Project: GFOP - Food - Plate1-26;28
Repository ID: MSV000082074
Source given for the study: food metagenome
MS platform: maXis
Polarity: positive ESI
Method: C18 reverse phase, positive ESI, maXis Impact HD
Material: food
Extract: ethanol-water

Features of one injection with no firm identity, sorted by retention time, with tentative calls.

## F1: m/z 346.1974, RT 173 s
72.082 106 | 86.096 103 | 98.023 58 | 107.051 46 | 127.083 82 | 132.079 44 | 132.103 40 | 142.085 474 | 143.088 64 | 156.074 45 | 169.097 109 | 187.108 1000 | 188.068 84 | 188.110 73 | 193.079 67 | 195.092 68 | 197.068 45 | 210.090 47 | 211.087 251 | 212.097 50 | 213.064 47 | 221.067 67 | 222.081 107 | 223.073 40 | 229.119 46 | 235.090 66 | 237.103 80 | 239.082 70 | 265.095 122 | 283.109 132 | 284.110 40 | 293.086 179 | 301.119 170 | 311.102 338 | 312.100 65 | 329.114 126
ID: C15H28N3O6+; most likely C15H27N3O6 as [M+H]+. No structure assigned.

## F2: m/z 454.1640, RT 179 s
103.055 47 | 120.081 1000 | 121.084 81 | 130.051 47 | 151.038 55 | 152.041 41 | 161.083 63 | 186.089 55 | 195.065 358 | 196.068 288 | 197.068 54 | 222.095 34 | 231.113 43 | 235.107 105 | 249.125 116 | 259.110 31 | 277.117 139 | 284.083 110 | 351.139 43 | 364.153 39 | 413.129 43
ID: C20H28N3O7S+; most likely C20H27N3O7S as [M+H]+. No structure assigned. Estimated probability 0.78.
Peak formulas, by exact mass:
  284.083 = C12H16N2O4S+•
  277.117 = C14H17N2O4+
  249.125 = C16H15N3+•
  235.107 = C12H15N2O3+
  231.113 = C13H15N2O2+
  195.065 = C10H11O4+
  151.038 = C8H7O3+
  120.081 = C8H10N+
  103.055 = C8H7+
Structure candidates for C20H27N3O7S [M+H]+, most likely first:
  C=CC[S+]([O-])CC(NC(=O)C(Cc1ccccc1)NC(=O)CCC(N)C(=O)O)C(=O)O (in silico): 16%
  not listed: 84%

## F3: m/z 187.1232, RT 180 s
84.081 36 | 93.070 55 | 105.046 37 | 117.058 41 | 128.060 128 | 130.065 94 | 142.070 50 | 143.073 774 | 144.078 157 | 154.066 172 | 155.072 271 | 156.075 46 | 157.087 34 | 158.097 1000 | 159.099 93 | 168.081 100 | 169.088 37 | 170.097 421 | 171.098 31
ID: Tentatively Tetrahydroharman, CC1NCCc2c1[nH]c1ccccc21 (C12H14N2, [M+H]+). Estimated probability 0.63.
Peak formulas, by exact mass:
  170.097 = C12H12N+ (NH3 lost)
  158.097 = C11H12N+ (CH3N lost)
  155.072 = C11H9N+•
  143.073 = C10H9N+•
  130.065 = C9H8N+ (C3H7N lost)
  93.070 = C7H9+ (C5H6N2 lost)
Structure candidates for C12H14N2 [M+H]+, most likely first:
  Tetrahydroharman, CC1NCCc2c1[nH]c1ccccc21: 63%
  1-methyl-2,3,4,5-tetrahydro-1H-pyrido[4,3-b]indole, CC1NCCc2[nH]c3ccccc3c21: 6%
  not listed: 31%

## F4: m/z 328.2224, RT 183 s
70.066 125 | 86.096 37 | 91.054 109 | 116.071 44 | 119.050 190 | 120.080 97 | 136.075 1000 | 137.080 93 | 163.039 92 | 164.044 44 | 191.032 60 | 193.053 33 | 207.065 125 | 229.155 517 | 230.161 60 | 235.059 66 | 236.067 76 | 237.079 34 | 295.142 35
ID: [M+H]+ of C16H29N3O4; a weak lead is Ile-Pro-Val, CCC(C)C(N)C(=O)N1CCCC1C(=O)NC(C(=O)O)C(C)C or something close to it. This scan alone may not settle the call. Estimated probability 0.51.
Peak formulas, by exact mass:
  229.155 = C11H21N2O3+ (C5H9NO lost)
  163.039 = C9H7O3+
  136.075 = C8H10NO+
  119.050 = C8H7O+
  116.071 = C5H10NO2+
  91.054 = C7H7+
  70.066 = C4H8N+
Structure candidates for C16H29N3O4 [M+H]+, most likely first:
  Leu-Pro-Val, CC(C)CC(N)C(=O)N1CCCC1C(=O)NC(C(=O)O)C(C)C: 22%
  Ile-Pro-Val, CCC(C)C(N)C(=O)N1CCCC1C(=O)NC(C(=O)O)C(C)C: 18%
  not listed: 60%

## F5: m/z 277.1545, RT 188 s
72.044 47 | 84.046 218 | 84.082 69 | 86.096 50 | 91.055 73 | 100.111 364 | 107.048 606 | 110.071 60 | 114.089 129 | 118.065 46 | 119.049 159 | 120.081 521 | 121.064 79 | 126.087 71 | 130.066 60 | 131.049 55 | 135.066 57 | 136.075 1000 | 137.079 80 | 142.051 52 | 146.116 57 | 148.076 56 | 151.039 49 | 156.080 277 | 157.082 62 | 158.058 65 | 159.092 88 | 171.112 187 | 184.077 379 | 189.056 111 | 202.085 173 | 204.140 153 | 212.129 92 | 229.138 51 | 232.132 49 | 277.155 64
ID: Ranked ion formulas (unconfirmed): C15H21N2O3+ 0.56. Top candidate: [M+H]+ of C15H20N2O3. Assuming C15H21N2O3+: fragments: 202.085 C12H12NO2+, 171.112 C8H15N2O2+, 159.092 C10H11N2+, 156.080 C11H10N+, 151.039 C8H7O3+, 148.076 C9H10NO+, 142.051 C6H8NO3+, 136.075 C8H10NO+, 131.049 C9H7O+, 121.064 C8H9O+, 120.081 C8H10N+, 119.049 C8H7O+, 118.065 C8H8N+, 107.048 C7H7O+, 91.055 C7H7+, 86.096 C5H12N+, 84.082 C5H10N+, 72.044 C3H6NO+. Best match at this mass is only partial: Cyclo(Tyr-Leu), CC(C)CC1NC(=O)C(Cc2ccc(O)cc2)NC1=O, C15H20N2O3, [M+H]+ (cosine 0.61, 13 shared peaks).

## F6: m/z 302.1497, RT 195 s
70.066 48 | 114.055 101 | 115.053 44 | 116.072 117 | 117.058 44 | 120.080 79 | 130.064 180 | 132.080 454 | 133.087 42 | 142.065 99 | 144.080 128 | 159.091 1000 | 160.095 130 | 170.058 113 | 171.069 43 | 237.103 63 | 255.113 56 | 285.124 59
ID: [M+H]+ of C16H19N3O3; probably trp-pro, NC(Cc1c[nH]c2ccccc12)C(=O)N1CCCC1C(=O)O or a near isomer. Likely class: Carboxylic acids and derivatives. Estimated probability 0.85.
Peak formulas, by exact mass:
  285.124 = C16H17N2O3+ (NH3 lost)
  255.113 = C15H15N2O2+ (CH5NO lost)
  237.103 = C15H13N2O+ (CH7NO2 lost)
  159.091 = C10H11N2+
  144.080 = C10H10N+
  142.065 = C10H8N+
  132.080 = C9H10N+
  130.064 = C9H8N+
  120.080 = C8H10N+
  115.053 = C9H7+
  114.055 = C5H8NO2+
Structure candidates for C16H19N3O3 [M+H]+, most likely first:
  trp-pro, NC(Cc1c[nH]c2ccccc12)C(=O)N1CCCC1C(=O)O: 85%
  not listed: 15%

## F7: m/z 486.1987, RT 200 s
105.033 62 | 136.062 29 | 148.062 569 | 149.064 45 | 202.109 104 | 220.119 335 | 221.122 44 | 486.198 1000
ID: Ion formula probably C23H28N5O7+. Estimated probability 0.90.
Peak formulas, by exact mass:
  486.198 = precursor
  220.119 = C10H14N5O+
  202.109 = C10H12N5+
  148.062 = C6H6N5+
  136.062 = C5H6N5+
  105.033 = C7H5O+

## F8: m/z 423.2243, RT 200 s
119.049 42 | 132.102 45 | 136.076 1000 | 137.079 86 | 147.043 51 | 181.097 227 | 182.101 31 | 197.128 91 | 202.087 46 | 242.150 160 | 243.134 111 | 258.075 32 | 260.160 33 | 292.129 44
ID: [M+H]+ of C20H30N4O6; a weak lead is Tyr-Gln-Leu, CC(C)CC(NC(=O)C(CCC(N)=O)NC(=O)C(N)Cc1ccc(O)cc1)C(=O)O or something close to it. Likely class: Carboxylic acids and derivatives. Estimated probability 0.52.
Peak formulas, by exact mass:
  292.129 = C14H18N3O4+
  243.134 = C11H19N2O4+
  242.150 = C11H20N3O3+
  202.087 = C12H12NO2+
  197.128 = C10H17N2O2+
  181.097 = C9H13N2O2+
  136.076 = C8H10NO+
  132.102 = C6H14NO2+
  119.049 = C8H7O+
Structure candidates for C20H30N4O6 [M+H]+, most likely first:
  Tyr-Gln-Leu, CC(C)CC(NC(=O)C(CCC(N)=O)NC(=O)C(N)Cc1ccc(O)cc1)C(=O)O: 34%
  Tyr-Gln-Ile, CCC(C)C(NC(=O)C(CCC(N)=O)NC(=O)C(N)Cc1ccc(O)cc1)C(=O)O: 11%
  not listed: 55%
